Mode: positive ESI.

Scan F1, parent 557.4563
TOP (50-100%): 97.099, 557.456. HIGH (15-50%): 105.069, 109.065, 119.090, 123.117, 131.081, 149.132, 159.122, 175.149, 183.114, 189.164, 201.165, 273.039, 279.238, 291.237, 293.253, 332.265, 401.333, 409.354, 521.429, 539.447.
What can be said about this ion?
Ion formula probably C36H61O4+. Much of the strong signal is not assigned to this ion. Observed at 7.0 min.

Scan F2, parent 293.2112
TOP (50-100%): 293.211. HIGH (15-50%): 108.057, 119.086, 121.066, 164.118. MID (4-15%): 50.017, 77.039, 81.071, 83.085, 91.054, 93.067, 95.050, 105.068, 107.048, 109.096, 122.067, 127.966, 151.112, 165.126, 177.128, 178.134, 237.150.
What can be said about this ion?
Ion formula probably C18H29O3+. Observed at 7.7 min.

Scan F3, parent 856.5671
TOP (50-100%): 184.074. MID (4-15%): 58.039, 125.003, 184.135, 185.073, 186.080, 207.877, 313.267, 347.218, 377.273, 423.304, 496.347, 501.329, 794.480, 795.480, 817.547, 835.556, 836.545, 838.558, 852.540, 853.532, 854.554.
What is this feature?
Ion C46H83NO11P+, likely [M+H]+ of C46H82NO11P; structure open. Class: Glycerophospholipids. Confidence 0.75. Observed at 8.1 min.
Peak formulas, by exact mass: m/z 838.558 C46H81NO10P+ (H2O lost); m/z 377.273 C26H35NO+•

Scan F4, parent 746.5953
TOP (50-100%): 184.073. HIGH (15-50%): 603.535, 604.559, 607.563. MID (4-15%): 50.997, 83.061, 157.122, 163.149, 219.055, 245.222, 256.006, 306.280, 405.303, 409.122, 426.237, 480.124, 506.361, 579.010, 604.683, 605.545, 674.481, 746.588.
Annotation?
Low-mass fragments fit 163.149 C12H19+, 83.061 C4H7N2+. Observed at 9.7 min.

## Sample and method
Sample origin: Mus musculus
Mass spectrometer: maXis
Genotype: specific pathogen free
Method: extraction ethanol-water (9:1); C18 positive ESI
Sex: female
Health: healthy
Extract: ethanol-water (9:1)
Data set: 3D Germ Free and Specific Pathogen Free Mice
Keywords: mouse
MassIVE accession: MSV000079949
